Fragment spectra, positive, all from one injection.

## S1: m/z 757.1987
s, 33-100%: 313.0704 [C17H13O6+]	163.0391 [C9H7O3+] | m, 8-33%: 433.1132 [C21H21O10+]	415.1026 [C21H19O9+]	397.0922 [C21H17O8+]	379.0818 [C21H15O7+]	367.0815 [C20H15O7+]	337.0707 [C19H13O6+]	283.0600 [C16H11O5+] | w, 0-8%: 361.0716 [C21H13O6+]	349.0708	325.0938	323.0913 [C19H15O5+]	309.0751 [C18H13O5+]	307.0813 [C15H15O7+]	295.0600	271.0602 [C15H11O5+]	145.0285 [C9H5O2+]	135.0440	81.0337
-> [M+H]+ of C36H36O18; a weak lead is O=C(C=Cc1ccc(O)c(O)c1)OCC1OC(OC2C(c3c(O)cc4oc(-c5ccc(O)cc5)cc(=O)c4c3O)OC(CO)C(O)C2O)C(O)C(O)C1O or something close to it. Retention 2.5 min.
Chance of each structure for C36H36O18 [M+H]+: O=C(C=Cc1ccc(O)c(O)c1)OCC1OC(OC2C(c3c(O)cc4oc(-c5ccc(O)cc5)cc(=O)c4c3O)OC(CO)C(O)C2O)C(O)C(O)C1O, p=23% | Isovitexin 7-O-(6'''-caffeoyl)-glucopyranoside, O=C(C=Cc1ccc(O)c(O)c1)OCC1OC(Oc2cc3oc(-c4ccc(O)cc4)cc(=O)c3c(O)c2C2OC(CO)C(O)C(O)C2O)C(O)C(O)C1O, p=8% | something else, p=69%

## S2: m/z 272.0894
s, 33-100%: 272.0894 [precursor] | m, 8-33%: 161.0211 [C7H6NaO3+]	106.0628 [C5H9NNa+]	84.0809 [C5H10N+] | w, 0-8%: 254.0783 [C13H13NNaO3+ loss of H2O]	179.0316
-> C13H15NNaO4+; most likely C13H15NO4 as [M+Na]+. No structure assigned. Retention 2.5 min.
Chance of each structure for C13H15NO4 [M+Na]+: 1-(3-hydroxybenzoyl)piperidine-2-carboxylic acid, O=C(O)C1CCCCN1C(=O)c1cccc(O)c1, p=17% | something else, p=83%

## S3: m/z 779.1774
s, 33-100%: 779.1800 [precursor]	437.0841 [C21H18NaO9+] | m, 8-33%: 455.0938 [C21H20NaO10+] | w, 0-8%: 774.3836	657.8746	635.6625	550.5269	529.1584	444.4767	419.0751	410.7771	365.0643 [C18H14NaO7+]	305.0423 [C16H10NaO5+]	155.0823	117.8815	106.8880	83.9942	79.9968
-> [M+Na]+ of C36H36O18; a weak lead is Isovitexin 7-O-(6'''-caffeoyl)-glucopyranoside, O=C(C=Cc1ccc(O)c(O)c1)OCC1OC(Oc2cc3oc(-c4ccc(O)cc4)cc(=O)c3c(O)c2C2OC(CO)C(O)C(O)C2O)C(O)C(O)C1O or something close to it. Likely class: Flavonoids. A better scan would help confirm this. Retention 2.5 min.
Chance of each structure for C36H36O18 [M+Na]+: Isovitexin 7-O-(6'''-caffeoyl)-glucopyranoside, O=C(C=Cc1ccc(O)c(O)c1)OCC1OC(Oc2cc3oc(-c4ccc(O)cc4)cc(=O)c3c(O)c2C2OC(CO)C(O)C(O)C2O)C(O)C(O)C1O, p=11% | O=C(C=Cc1ccc(O)c(O)c1)OCC1OC(OC2C(c3c(O)cc4oc(-c5ccc(O)cc5)cc(=O)c4c3O)OC(CO)C(O)C2O)C(O)C(O)C1O, p=5% | something else, p=84%

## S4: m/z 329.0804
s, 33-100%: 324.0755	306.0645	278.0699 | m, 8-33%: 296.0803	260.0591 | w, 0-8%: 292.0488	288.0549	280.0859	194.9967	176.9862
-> Likely metal adduct ion. Retention 2.6 min.

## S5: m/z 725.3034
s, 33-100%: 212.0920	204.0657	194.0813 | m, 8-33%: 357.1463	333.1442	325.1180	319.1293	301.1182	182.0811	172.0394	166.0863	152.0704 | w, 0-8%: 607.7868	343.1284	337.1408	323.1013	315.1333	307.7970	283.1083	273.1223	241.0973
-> By mass alone: 152.0704 C8H10NO2+. Candidate ion formulas, none certain: C36H45N4O12+, score 0.09. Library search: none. Retention 2.6 min.

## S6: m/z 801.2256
s, 33-100%: 313.0703 [C17H13O6+]	207.0654 [C11H11O4+]	177.0548 [C10H9O3+]	175.0392 [C10H7O3+] | m, 8-33%: 433.1143 [C21H21O10+]	415.1039 [C21H19O9+]	397.0926 [C21H17O8+]	367.0818 [C20H15O7+]	343.0823 [C18H15O7+]	337.0707 [C19H13O6+]	283.0600 [C16H11O5+]	147.0442 [C9H7O2+]	145.0284 [C9H5O2+] | w, 0-8%: 445.1119 [C22H21O10+]	409.0919	379.0816 [C21H15O7+]	369.1184	351.1095	349.0714	321.0973 [C16H17O7+]	119.0491 [C8H7O+]	81.0338
-> [M+H]+ of C38H40O19; a weak lead is 6'''-O-Sinapoylsaponarin, COc1cc(C=CC(=O)OCC2OC(Oc3cc4oc(-c5ccc(O)cc5)cc(=O)c4c(O)c3C3OC(CO)C(O)C(O)C3O)C(O)C(O)C2O)cc(OC)c1O or something close to it. Retention 2.6 min.
Chance of each structure for C38H40O19 [M+H]+: 6'''-O-Sinapoylsaponarin, COc1cc(C=CC(=O)OCC2OC(Oc3cc4oc(-c5ccc(O)cc5)cc(=O)c4c(O)c3C3OC(CO)C(O)C(O)C3O)C(O)C(O)C2O)cc(OC)c1O, p=15% | 2''-O-(6-sinapoylglucosyl)isovitexin, COc1cc(C=CC(=O)OCC2OC(OC3C(c4c(O)cc5oc(-c6ccc(O)cc6)cc(=O)c5c4O)OC(CO)C(O)C3O)C(O)C(O)C2O)cc(OC)c1O, p=9% | something else, p=76%

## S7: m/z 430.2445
s, 33-100%: 216.1234 [C10H18NO4+] | m, 8-33%: 430.2442 [precursor]	159.0653 [C7H11O4+]	123.1169 [C9H15+]	115.0390 [C5H7O3+]	81.0701 [C6H9+] | w, 0-8%: 242.1393	176.0916 [C7H14NO4+]	102.0914 [C5H12NO+]	99.0442 [C5H7O2+]	84.0809 [C5H10N+ tetrahydropyridinium (piperidine type)]
-> [M+H]+ of C21H35NO8, probably COC(=O)CCC(=O)OCCN1C(C)(C)CC(OC(=O)CCC(=O)OC)CC1(C)C. Retention 2.6 min.
Chance of each structure for C21H35NO8 [M+H]+: COC(=O)CCC(=O)OCCN1C(C)(C)CC(OC(=O)CCC(=O)OC)CC1(C)C, p=78% | something else, p=22%

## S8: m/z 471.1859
s, 33-100%: 223.1332 [C13H19O3+]	137.0962 [C9H13O+] | m, 8-33%: 127.0390 [C6H7O3+]	121.0649 [C8H9O+]	109.0647 [C7H9O+]	97.0285 [C5H5O2+]	87.0443 [C4H7O2+]	85.0287 [C4H5O2+] | w, 0-8%: 309.1675	300.9794	215.9084	208.8509	205.1224	177.1275 [C12H17O+]	163.1115	159.1176	159.0287	149.0599	145.9513	109.0285	105.0180	87.0076
-> Best ion formula, uncertain: C22H31O11+. Retention 2.6 min.

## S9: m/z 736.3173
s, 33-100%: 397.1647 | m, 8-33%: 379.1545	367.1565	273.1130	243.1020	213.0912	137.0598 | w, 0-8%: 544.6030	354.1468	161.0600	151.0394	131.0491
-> By mass alone: 137.0598 C8H9O2+. Candidate ion formulas, none certain: C36H50NO15+, score 0.24. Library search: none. Retention 2.6 min.

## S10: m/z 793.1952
s, 33-100%: 793.1960 [precursor]	437.0849 [C21H18NaO9+] | m, 8-33%: 673.1517 [C33H30NaO14+]	455.0946 [C21H20NaO10+]	305.0410	177.0549 [C10H9O3+]	145.0284 [C9H5O2+] | w, 0-8%: 775.1888	703.1529	419.0758 [C23H15O8+]	401.0631 [C21H14NaO7+]	379.0993 [C16H20NaO9+]	365.0656 [C20H13O7+]	361.0878	347.0522	335.0529 [C17H12NaO6+]	333.0361 [C17H10NaO6+]	292.0353	198.0036	99.9731
-> [M+Na]+ of C37H38O18; a weak lead is 6'''-Feruloylsaponarin, COc1cc(C=CC(=O)OCC2OC(Oc3cc4oc(-c5ccc(O)cc5)cc(=O)c4c(O)c3C3OC(CO)C(O)C(O)C3O)C(O)C(O)C2O)ccc1O or something close to it. Retention 2.7 min.
Chance of each structure for C37H38O18 [M+Na]+: 2''-O-(6-feruloylglucosyl)isovitexin, COc1cc(C=CC(=O)OCC2OC(OC3C(c4c(O)cc5oc(-c6ccc(O)cc6)cc(=O)c5c4O)OC(CO)C(O)C3O)C(O)C(O)C2O)ccc1O, p=27% | 6'''-Feruloylsaponarin, COc1cc(C=CC(=O)OCC2OC(Oc3cc4oc(-c5ccc(O)cc5)cc(=O)c4c(O)c3C3OC(CO)C(O)C(O)C3O)C(O)C(O)C2O)ccc1O, p=12% | something else, p=61%

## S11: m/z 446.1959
s, 33-100%: 299.1421 [C14H23N2O3S+] | m, 8-33%: 214.1258 [C11H20NOS+]	196.1335 [C11H18NO2+]	196.1150 [C11H18NS+]	179.0485	162.0224 [C5H8NO3S+]	127.0576 [C7H11S+]	121.1016 [C9H13+]	116.0166 [C4H6NOS+]	95.0857 [C7H11+]	93.0700 [C7H9+]	76.0219 [C2H6NS+] | w, 0-8%: 371.1655	170.1005	145.0608	144.0116 [C5H6NO2S+]	142.0322	138.1279	130.0498 [C5H8NO3+]	102.0551	85.0110	79.0546 [C6H7+]
-> Best ion formula, uncertain: C19H32N3O7S+. Retention 2.7 min.

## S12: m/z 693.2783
s, 33-100%: 319.1290 [C16H19N2O5+]	301.1181 [C16H17N2O4+]	259.1077 [C14H15N2O3+] | m, 8-33%: 337.1391 [C16H21N2O6+]	204.0656 [C11H10NO3+] | w, 0-8%: 675.2669	325.1178 [C18H17N2O4+]	283.1066	273.1234 [C15H17N2O3+]	256.0975	255.1134	172.0397 [C10H6NO2+]	166.0863
-> C35H41N4O11+; most likely C35H40N4O11 as [M+H]+. No structure assigned. Retention 2.8 min.

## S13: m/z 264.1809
s, 33-100%: 229.1437 [C12H21O4+ loss of H2O + NH3]	173.1174 [C9H17O3+ loss of C3H9NO2]	109.1013 [C8H13+] | m, 8-33%: 155.1069 [C9H15O2+] | w, 0-8%: 137.0963 [C9H13O+]	119.0857 [C9H11+]	111.0804	95.0857	93.0699	83.0857	81.0701
-> A weak lead: MG 9:1;O, C12H22O5, [M+NH4]+. Retention 2.8 min.

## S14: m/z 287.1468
s, 33-100%: 287.1465 [precursor]	269.1358 [C12H22NaO5+ loss of H2O] | m, 8-33%: 219.0971 | w, 0-8%: 243.2401	151.1011
-> Best ion formula, uncertain: C12H24NaO6+. A better scan would help confirm this. Retention 2.8 min.
Chance of each structure for C12H24O6 [M+Na]+: cyclododecane-1,1,2,2,3,3-hexol, OC1(O)CCCCCCCCCC(O)(O)C1(O)O, p=12% | cyclododecane-1,2,5,6,9,10-hexol, OC1CCC(O)C(O)CCC(O)C(O)CCC1O, p=4% | something else, p=84%

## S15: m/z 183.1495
s, 33-100%: 156.1385 [C9H18NO+ loss of HCN]	113.9637 | m, 8-33%: 183.1477 [precursor]	159.9693	141.9585	131.9743	100.0757 [C5H10NO+ loss of C5H9N]	90.9476	85.0649 [C5H9O+ loss of C5H10N2] | w, 0-8%: 148.9770	130.9663
-> C10H19N2O+; most likely C10H18N2O as [M+H]+. No structure assigned. A better scan would help confirm this. Retention 2.8 min.

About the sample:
Sample origin: Cucumis melo
MS platform: Q Exactive
Treatment: uninoculated control
Material: stem 3
Title: bacterized plants
